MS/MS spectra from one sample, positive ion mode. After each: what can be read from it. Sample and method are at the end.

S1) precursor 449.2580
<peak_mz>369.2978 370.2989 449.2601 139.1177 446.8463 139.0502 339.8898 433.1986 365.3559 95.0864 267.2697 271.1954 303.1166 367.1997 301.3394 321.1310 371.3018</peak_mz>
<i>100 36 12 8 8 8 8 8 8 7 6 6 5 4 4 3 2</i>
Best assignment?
Likely 2-[2-(2-tetradecoxyethoxy)ethoxy]ethyl hydrogen sulfate, CCCCCCCCCCCCCCOCCOCCOCCOS(=O)(=O)O or a close isomer (C20H42O7S, [M+Na]+). Likely class: Organic sulfuric acids and derivatives. This scan alone may not settle the call. Estimated probability 0.74. Observed at 7.1 min.
Chance of each structure for C20H42O7S [M+Na]+: 0.74 2-[2-(2-tetradecoxyethoxy)ethoxy]ethyl hydrogen sulfate, CCCCCCCCCCCCCCOCCOCCOCCOS(=O)(=O)O | 0.26 not listed

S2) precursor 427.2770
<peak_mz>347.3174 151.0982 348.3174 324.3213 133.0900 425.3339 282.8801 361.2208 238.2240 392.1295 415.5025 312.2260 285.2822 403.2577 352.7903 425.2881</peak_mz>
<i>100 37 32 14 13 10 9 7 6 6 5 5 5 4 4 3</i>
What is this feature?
[M+H]+ of C20H42O7S; a weak lead is 2-[2-(2-tetradecoxyethoxy)ethoxy]ethyl hydrogen sulfate, CCCCCCCCCCCCCCOCCOCCOCCOS(=O)(=O)O or something close to it. This ion alone may not settle the call. Estimated probability 0.58. Observed at 7.1 min.

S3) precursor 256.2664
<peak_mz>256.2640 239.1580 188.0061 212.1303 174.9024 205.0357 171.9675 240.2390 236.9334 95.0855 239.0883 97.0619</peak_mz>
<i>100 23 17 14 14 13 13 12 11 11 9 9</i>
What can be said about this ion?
Best ion formula, uncertain: C16H34NO+. This scan alone may not settle the call. Observed at 7.1 min.

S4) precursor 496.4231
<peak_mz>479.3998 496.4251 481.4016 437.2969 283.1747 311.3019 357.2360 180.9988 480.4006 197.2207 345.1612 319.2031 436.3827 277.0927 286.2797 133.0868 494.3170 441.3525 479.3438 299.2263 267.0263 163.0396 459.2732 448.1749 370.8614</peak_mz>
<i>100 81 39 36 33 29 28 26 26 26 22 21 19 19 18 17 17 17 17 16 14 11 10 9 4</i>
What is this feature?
Losses from the precursor: NH3 to 479.3998. Composition C26H58NO7+; not identified further. This scan alone may not settle the call. Observed at 7.4 min.

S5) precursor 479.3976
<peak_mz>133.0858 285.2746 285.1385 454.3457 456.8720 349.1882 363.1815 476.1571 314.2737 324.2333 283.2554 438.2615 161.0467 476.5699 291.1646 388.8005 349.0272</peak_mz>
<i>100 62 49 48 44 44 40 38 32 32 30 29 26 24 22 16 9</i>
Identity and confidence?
Best ion formula, uncertain: C26H55O7+. This scan alone may not settle the call. Some main peaks are unassigned, so the spectrum may be mixed. Observed at 7.4 min.

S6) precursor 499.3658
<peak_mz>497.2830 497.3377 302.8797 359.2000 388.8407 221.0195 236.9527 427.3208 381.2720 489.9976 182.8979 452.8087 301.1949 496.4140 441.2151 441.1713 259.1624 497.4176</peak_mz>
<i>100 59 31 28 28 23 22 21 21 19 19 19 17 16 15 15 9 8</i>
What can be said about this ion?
Best ion formula, uncertain: C26H52NaO7+. This ion alone may not settle the call. Observed at 7.6 min.

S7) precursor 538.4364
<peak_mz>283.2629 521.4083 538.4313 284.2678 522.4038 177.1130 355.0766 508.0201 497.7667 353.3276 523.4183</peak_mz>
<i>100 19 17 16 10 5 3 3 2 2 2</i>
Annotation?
Losses from the precursor: NH3 to 521.4083. [M+NH4]+ of C28H56O8; a weak lead is CCCCCCCCCCCCCCCC(=O)OCCOCCOCCOCCOCCOCCO or something close to it. Likely class: Fatty Acyls. Estimated probability 0.69. Observed at 7.6 min.
Chance of each structure for C28H56O8 [M+NH4]+: 0.69 CCCCCCCCCCCCCCCC(=O)OCCOCCOCCOCCOCCOCCO | 0.31 not listed

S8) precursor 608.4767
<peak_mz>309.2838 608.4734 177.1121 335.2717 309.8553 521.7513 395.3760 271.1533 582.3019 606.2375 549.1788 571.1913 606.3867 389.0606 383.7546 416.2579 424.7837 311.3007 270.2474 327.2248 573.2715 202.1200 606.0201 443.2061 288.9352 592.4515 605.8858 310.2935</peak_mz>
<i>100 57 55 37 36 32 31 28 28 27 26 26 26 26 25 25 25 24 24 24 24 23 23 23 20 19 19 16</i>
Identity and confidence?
Best ion formula, uncertain: C32H66NO9+. This scan alone may not settle the call. Some main peaks are unassigned, so the spectrum may be mixed. Observed at 7.8 min.

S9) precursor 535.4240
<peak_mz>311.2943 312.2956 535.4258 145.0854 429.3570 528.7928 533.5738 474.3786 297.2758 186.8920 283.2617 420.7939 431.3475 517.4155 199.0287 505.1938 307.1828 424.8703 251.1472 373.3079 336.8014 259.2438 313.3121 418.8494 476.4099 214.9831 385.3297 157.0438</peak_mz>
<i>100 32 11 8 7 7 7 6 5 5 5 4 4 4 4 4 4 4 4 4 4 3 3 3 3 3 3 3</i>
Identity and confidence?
C29H59O8+; most likely C29H58O8 as [M+H]+. No structure assigned. Likely class: Glycerolipids. This scan alone may not settle the call. Estimated probability 0.90. Observed at 7.9 min.

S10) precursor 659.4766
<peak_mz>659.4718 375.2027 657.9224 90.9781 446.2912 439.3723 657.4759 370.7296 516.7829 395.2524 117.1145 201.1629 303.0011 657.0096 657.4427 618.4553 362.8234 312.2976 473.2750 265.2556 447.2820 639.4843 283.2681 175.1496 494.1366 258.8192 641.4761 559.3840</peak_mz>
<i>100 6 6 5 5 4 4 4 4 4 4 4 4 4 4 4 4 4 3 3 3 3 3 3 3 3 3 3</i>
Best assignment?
Best ion formula, uncertain: C34H68NaO10+. This ion alone may not settle the call. Observed at 8.0 min.

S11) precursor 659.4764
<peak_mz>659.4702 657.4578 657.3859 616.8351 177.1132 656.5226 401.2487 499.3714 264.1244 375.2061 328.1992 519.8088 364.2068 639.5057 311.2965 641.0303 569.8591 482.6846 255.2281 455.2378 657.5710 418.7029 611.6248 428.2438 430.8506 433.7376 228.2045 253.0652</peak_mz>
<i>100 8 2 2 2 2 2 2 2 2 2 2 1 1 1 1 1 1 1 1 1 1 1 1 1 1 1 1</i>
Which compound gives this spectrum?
Best ion formula, uncertain: C34H68NaO10+. This ion alone may not settle the call. Observed at 8.2 min.

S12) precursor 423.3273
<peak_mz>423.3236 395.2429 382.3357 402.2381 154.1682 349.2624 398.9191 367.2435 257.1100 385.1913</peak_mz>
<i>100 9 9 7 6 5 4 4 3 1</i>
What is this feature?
Best ion formula, uncertain: C27H44NaO2+. This ion alone may not settle the call. Observed at 8.2 min.

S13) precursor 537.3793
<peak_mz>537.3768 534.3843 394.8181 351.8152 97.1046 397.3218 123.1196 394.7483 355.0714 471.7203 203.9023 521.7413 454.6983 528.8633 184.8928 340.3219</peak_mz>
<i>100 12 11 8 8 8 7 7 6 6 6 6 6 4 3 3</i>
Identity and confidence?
Best ion formula, uncertain: C29H54NaO7+. This ion alone may not settle the call. Observed at 8.3 min.

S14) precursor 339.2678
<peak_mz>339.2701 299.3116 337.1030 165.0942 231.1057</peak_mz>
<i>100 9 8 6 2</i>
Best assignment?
Best ion formula, uncertain: C22H36NaO+. This ion alone may not settle the call. Observed at 8.3 min.

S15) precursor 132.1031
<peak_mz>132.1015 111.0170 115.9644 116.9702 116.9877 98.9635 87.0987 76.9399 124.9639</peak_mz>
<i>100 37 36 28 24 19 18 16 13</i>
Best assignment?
Best ion formula, uncertain: C6H14NO2+. This scan alone may not settle the call. Some main peaks are unassigned, so the spectrum may be mixed. Observed at 8.3 min.

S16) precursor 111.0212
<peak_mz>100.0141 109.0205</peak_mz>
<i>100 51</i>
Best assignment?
Best ion formula, uncertain: C2H8O3P+. This scan alone may not settle the call. Observed at 8.4 min.

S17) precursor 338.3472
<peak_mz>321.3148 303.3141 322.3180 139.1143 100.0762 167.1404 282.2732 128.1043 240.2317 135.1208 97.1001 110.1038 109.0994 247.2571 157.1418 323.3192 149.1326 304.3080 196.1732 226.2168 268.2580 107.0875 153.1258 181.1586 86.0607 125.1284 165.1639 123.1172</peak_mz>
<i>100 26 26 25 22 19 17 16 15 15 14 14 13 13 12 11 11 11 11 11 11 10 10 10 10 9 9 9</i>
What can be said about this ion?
Small ions: 107.0875 C8H11+, 97.1001 C7H13+, 86.0607 C4H8NO+. Observed at 8.4 min.

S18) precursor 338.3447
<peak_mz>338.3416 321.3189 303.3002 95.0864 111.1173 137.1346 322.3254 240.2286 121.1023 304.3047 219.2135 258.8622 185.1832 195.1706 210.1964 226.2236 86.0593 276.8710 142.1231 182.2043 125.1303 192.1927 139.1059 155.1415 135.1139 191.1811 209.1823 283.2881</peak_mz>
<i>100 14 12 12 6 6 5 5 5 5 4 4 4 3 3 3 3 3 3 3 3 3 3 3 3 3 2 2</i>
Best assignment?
Losses from the precursor: NH3 to 321.3189. Best ion formula, uncertain: C22H44NO+. Observed at 8.4 min.

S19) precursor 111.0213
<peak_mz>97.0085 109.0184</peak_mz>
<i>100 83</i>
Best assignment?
Best ion formula, uncertain: C2H8O3P+. This scan alone may not settle the call. Observed at 8.5 min.

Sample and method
Source: Homo sapiens
MS platform: maXis
Method: C18 reverse phase, ESI positive, maXis
Clinical group: healthy
Extract: ethanol-water 1:1
Material: facial skin swab
Data set: Shiseido skin samples
